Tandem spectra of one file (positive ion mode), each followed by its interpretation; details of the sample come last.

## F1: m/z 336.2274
84.082=8.4(C5H10N+) 100.077=11.5 107.050=28.2(C7H7O+) 108.052=5.0 110.072=7.1(C5H8N3+) 114.067=6.0(C4H8N3O+) 122.072=5.8(C6H8N3+) 136.076=5.5(C8H10NO+) 144.082=5.4(C10H10N+ loss of C8H20N2O3) 146.063=6.0 171.151=6.1 188.069=4.7 199.107=6.0(C9H15N2O3+ loss of C9H15N) 206.117=100.0(C12H16NO2+ loss of C6H14N2O) 207.120=17.7 218.083=4.7 246.125=9.1 258.127=12.5 276.134=6.4 319.201=6.5(C18H27N2O3+ loss of NH3) 334.132=4.9 336.229=14.9(C18H30N3O3+ precursor)
Identity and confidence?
Ion C18H30N3O3+, likely [M+H]+ of C18H29N3O3; structure open. A better scan would help confirm this. Estimated probability 0.84. RT = 3.3 min.
Ranked candidates for C18H29N3O3 [M+H]+: 16% CC(=O)NCCCCNCCCNC(=O)CCc1ccc(O)cc1 (in silico); 84% none of these

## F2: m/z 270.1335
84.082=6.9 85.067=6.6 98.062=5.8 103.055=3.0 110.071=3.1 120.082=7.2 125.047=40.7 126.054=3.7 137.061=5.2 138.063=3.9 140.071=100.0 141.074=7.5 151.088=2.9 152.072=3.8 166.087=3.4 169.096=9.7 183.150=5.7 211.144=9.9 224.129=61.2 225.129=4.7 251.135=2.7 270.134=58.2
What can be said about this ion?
Precursor loses CH2O2 to 224.129. Formula candidates: C13H20NO5+ (41% of fragment height). If right, neutral C13H19NO5, [M+H]+. Under C13H20NO5+: peaks explained: 224.129 C12H18NO3+, 140.071 C7H10NO2+. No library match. RT = 3.2 min

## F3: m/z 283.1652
83.062=17.1 84.083=6.0 101.060=8.3(C5H9O2+ loss of C9H14N2O2) 110.070=6.2 120.079=3.7 136.064=7.7 136.080=8.9 137.059=3.7(C8H9O2+ loss of C6H14N2O2) 137.112=7.0 138.054=4.9(C7H8NO2+ loss of C7H15NO2) 152.070=3.5(C8H10NO2+ loss of C6H13NO2) 160.087=3.2 164.073=3.3 165.101=7.3(C9H13N2O+ loss of C5H10O3) 166.054=3.2 174.023=3.3 177.065=4.0 178.061=3.9 181.097=4.3(C9H13N2O2+ loss of C5H10O2) 183.113=43.7(C9H15N2O2+ loss of C5H8O2) 281.152=8.3 283.164=100.0(C14H23N2O4+ precursor)
Best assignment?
Ion C14H23N2O4+, likely [M+H]+ of C14H22N2O4; structure open. A better scan would help confirm this. Estimated probability 0.71. RT = 3.3 min

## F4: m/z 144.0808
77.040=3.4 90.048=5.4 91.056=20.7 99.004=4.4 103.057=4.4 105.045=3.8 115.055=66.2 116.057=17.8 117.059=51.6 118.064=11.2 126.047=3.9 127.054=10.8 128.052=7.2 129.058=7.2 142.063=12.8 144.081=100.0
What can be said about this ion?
Composition C10H10N+; not identified further. A better scan would help confirm this. RT = 3.2 min

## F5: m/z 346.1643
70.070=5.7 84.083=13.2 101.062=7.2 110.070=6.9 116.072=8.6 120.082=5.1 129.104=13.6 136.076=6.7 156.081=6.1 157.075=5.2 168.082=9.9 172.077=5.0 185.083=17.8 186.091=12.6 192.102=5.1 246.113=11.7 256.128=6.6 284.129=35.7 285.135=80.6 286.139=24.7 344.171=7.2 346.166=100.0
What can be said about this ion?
Small ions: 156.081 C11H10N+, 136.076 C8H10NO+. No formula scored well. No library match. RT = 3.3 min

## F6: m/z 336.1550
84.082=16.9 86.100=10.0 110.071=11.7(C5H8N3+) 130.086=10.7(C6H12NO2+) 186.107=11.5 225.092=14.6(C15H13O2+ loss of CH9N3O3) 230.127=24.3 240.115=12.4 246.090=10.6(C14H14O4+•) 246.125=72.4(C13H16N3O2+ loss of C3H6O3) 247.128=11.0 254.128=14.7 258.124=84.6(C14H16N3O2+ loss of C2H6O3) 259.127=13.3 272.133=19.5 276.134=100.0(C14H18N3O3+ loss of C2H4O2) 277.137=16.5 282.123=18.3(C16H16N3O2+ loss of 3 H2O) 288.133=10.4(C15H18N3O3+ loss of CH4O2) 300.132=31.7 318.145=21.0(C16H20N3O4+ loss of H2O) 334.172=14.8
Annotation?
Ion C16H22N3O5+, likely [M+H]+ of C16H21N3O5; structure open. Estimated probability 0.83. RT = 3.3 min

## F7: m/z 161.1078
91.056=4.9 115.054=13.0(C9H7+ loss of CH6N2) 116.059=3.4 117.069=20.4(C9H9+ loss of CH4N2) 118.063=2.2 127.055=3.8 128.057=2.3 129.055=2.6 143.073=34.7(C10H9N+•) 144.080=100.0(C10H10N+ loss of NH3) 145.084=12.1 155.060=8.2 156.063=2.2
What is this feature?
Likely Tryptamine, NCCc1c[nH]c2ccccc12 (C10H12N2, [M+H]+). Likely class: Indoles and derivatives. Estimated probability 0.83. RT = 3.2 min.
Ranked candidates for C10H12N2 [M+H]+: 83% Tryptamine, NCCc1c[nH]c2ccccc12; 17% none of these

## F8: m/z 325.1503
70.068=5.7 84.045=4.2(C4H6NO+) 84.082=13.8 86.098=9.8 95.060=6.3(C5H7N2+) 110.063=4.9 116.072=5.1 120.056=27.4(C6H6N3+) 120.081=5.5(C8H10N+) 129.103=4.2(C6H13N2O+ loss of C8H8N2O4) 130.088=7.4 134.060=5.9(C8H8NO+ loss of C6H13N3O4) 137.061=4.8 144.080=5.8(C10H10N+ loss of C4H11N3O5) 166.061=100.0(C7H8N3O2+ loss of C7H13NO3) 167.064=11.4 177.062=4.9(C4H9N4O4+ loss of C10H12O) 179.082=5.7(C9H11N2O2+ loss of C5H10N2O3) 209.126=4.5 213.123=17.9(C10H17N2O3+ loss of C4H4N2O2) 323.127=6.0 323.159=6.0
What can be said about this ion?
Tentative composition C14H21N4O5+. Likely class: Carboxylic acids and derivatives. Estimated probability 0.51. RT = 3.2 min

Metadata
Organism: Mus musculus
MS platform: maXis
Preparation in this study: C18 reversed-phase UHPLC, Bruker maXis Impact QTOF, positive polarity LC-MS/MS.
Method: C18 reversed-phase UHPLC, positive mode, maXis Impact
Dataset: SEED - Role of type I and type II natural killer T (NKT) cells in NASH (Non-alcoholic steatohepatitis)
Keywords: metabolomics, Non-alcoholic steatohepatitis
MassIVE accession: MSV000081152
